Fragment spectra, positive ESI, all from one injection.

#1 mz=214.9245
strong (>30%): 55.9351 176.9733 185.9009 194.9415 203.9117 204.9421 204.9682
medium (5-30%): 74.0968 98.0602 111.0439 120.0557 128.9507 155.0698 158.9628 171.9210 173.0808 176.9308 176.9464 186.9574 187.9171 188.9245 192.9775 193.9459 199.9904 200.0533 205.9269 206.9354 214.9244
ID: Likely inorganic or metal-containing ion. Estimated probability 0.65. Retention time: 832 s.

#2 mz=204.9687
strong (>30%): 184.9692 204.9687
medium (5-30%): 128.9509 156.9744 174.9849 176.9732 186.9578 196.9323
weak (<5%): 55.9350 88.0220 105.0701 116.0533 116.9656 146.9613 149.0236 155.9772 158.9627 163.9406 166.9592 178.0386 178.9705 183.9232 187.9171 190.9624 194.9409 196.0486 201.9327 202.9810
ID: Likely inorganic or metal-containing ion. Estimated probability 0.65. Retention time: 840 s.

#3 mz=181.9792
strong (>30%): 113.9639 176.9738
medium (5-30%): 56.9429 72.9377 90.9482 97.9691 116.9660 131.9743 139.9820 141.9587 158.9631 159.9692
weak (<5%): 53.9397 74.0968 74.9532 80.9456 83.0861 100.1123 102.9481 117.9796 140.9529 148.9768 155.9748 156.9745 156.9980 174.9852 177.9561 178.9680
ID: Likely inorganic or metal-containing ion. Estimated probability 0.80. Retention time: 850 s.

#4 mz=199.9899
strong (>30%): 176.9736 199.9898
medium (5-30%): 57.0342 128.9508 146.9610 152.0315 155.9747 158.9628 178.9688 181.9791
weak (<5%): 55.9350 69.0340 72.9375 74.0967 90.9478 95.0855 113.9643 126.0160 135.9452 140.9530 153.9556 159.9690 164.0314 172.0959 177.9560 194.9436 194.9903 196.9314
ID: Likely inorganic or metal-containing ion. Estimated probability 0.80. Retention time: 857 s.

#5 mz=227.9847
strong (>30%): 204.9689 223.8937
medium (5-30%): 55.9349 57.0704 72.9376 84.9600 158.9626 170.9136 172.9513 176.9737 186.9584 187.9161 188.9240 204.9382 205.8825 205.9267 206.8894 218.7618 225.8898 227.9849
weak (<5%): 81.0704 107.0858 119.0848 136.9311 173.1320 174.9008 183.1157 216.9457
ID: Likely inorganic or metal-containing ion. Estimated probability 0.80. Retention time: 857 s.

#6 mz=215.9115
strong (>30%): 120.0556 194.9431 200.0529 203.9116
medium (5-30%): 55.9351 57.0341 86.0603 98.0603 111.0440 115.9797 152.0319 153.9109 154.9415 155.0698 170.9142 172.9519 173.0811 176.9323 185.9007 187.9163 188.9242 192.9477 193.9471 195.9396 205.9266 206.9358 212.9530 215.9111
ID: Likely inorganic or metal-containing ion. Estimated probability 0.80. Retention time: 860 s.

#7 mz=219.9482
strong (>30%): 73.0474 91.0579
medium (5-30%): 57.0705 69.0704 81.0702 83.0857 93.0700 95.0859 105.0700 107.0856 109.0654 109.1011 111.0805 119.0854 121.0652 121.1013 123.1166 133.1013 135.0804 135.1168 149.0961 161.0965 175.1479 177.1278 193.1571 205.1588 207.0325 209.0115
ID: Likely inorganic or metal-containing ion. A better scan would help confirm this. Estimated probability 0.78. Retention time: 862 s.

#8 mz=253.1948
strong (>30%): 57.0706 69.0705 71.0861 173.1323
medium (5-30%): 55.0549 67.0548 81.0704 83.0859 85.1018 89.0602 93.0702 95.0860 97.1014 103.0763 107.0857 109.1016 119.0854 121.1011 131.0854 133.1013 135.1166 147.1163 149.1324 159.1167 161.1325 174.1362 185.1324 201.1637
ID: Best ion formula, uncertain: C19H25+. Estimated probability 0.59. Retention time: 878 s.
Annotated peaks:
m/z 201.1637 C15H21+
m/z 185.1324 C14H17+
m/z 173.1323 C13H17+
m/z 161.1325 C12H17+
m/z 159.1167 C12H15+
m/z 149.1324 C11H17+
m/z 147.1163 C11H15+
m/z 135.1166 C10H15+
m/z 131.0854 C10H11+
m/z 119.0854 C9H11+
m/z 109.1016 C8H13+
m/z 107.0857 C8H11+
m/z 97.1014 C7H13+
m/z 95.0860 C7H11+
m/z 93.0702 C7H9+
m/z 85.1018 C6H13+
m/z 83.0859 C6H11+
m/z 81.0704 C6H9+
m/z 71.0861 C5H11+
m/z 69.0705 C5H9+
m/z 67.0548 C5H7+
m/z 57.0706 C4H9+
m/z 55.0549 C4H7+

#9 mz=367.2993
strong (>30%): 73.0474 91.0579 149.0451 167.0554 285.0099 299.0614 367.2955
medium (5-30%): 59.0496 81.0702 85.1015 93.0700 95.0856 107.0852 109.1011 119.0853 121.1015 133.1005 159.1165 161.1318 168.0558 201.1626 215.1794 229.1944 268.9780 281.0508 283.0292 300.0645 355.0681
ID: Low-mass fragments fit 149.0451 C5H9O5+, 119.0853 C9H11+, 109.1011 C8H13+, 95.0856 C7H11+, 93.0700 C7H9+, 85.1015 C6H13+, 81.0702 C6H9+, 59.0496 C3H7O+. Retention time: 947 s.

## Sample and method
Source given for the study: environmental samples
Instrument: Q Exactive HF
Preparation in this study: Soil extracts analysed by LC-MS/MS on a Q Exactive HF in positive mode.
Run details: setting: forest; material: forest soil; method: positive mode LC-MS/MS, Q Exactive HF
Dataset: Tuebingen Forest Soil Meta-Metabolome
